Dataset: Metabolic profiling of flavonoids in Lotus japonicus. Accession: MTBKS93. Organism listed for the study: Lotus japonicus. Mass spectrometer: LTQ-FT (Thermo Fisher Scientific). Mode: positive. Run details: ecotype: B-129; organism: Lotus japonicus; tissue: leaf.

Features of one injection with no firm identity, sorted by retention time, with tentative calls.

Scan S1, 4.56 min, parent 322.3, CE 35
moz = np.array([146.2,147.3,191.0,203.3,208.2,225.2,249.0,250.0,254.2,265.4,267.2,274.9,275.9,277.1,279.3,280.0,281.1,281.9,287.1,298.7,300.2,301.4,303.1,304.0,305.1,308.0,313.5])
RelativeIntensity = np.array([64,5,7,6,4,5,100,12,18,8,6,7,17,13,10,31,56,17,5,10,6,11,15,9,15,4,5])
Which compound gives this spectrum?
Best ion formula, uncertain: C17H40NO4+. The call may need more than this one scan.

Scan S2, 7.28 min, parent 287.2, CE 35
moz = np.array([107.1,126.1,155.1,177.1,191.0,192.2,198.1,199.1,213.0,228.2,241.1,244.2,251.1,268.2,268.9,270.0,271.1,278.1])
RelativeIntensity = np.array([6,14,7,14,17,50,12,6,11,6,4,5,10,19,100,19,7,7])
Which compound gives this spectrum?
Best ion formula, uncertain: C13H23N2O5+. The call may need more than this one scan.

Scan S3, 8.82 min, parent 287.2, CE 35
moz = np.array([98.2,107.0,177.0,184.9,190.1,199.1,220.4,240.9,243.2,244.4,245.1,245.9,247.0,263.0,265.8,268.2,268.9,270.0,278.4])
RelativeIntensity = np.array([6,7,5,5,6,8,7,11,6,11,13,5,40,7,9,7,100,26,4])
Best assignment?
Best ion formula, uncertain: C18H23O3+. The call may need more than this one scan.

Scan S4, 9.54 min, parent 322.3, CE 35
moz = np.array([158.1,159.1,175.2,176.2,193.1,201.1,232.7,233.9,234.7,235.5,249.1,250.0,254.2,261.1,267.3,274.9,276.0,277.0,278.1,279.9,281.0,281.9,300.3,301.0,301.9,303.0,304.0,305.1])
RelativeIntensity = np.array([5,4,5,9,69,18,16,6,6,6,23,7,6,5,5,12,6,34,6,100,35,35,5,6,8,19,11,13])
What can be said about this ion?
Best ion formula, uncertain: C17H40NO4+. The call may need more than this one scan.

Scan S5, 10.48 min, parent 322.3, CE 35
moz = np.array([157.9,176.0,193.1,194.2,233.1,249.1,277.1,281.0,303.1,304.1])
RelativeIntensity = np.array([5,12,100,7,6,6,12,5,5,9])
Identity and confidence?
Best ion formula, uncertain: C17H40NO4+. The call may need more than this one scan.

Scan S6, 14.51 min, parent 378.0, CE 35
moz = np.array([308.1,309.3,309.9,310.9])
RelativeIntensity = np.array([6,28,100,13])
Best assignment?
Best ion formula, uncertain: C15H17Cl3N3O2+. The selected precursor is its M+2 isotope peak.

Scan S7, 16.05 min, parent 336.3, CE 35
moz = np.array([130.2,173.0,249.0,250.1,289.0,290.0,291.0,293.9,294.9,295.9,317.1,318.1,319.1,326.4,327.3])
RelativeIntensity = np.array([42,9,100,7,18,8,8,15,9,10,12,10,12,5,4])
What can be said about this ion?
Best ion formula, uncertain: C18H42NO4+. The call may need more than this one scan.

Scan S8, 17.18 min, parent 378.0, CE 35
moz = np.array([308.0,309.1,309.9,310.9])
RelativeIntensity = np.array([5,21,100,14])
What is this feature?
Best ion formula, uncertain: C15H17Cl3N3O2+. The selected precursor is its M+2 isotope peak.

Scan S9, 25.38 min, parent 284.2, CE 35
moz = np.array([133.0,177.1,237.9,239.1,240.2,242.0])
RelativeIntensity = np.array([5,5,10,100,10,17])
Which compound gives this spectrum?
Best ion formula, uncertain: C12H30NO6+. The call may need more than this one scan.

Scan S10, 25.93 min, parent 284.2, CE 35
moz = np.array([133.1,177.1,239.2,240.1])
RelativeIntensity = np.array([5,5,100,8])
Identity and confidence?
Best ion formula, uncertain: C12H30NO6+. The call may need more than this one scan.

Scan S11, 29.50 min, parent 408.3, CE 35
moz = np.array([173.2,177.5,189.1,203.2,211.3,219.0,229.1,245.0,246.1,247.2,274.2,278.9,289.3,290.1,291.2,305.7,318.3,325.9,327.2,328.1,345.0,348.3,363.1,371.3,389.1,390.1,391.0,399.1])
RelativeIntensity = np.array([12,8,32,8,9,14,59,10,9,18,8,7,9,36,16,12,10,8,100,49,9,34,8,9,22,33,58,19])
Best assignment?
Best ion formula, uncertain: C19H38NO8+. The call may need more than this one scan.

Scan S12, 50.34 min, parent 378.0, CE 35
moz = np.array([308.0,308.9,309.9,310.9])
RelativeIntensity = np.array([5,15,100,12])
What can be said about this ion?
Best ion formula, uncertain: C15H17Cl3N3O2+. The selected precursor is its M+2 isotope peak.
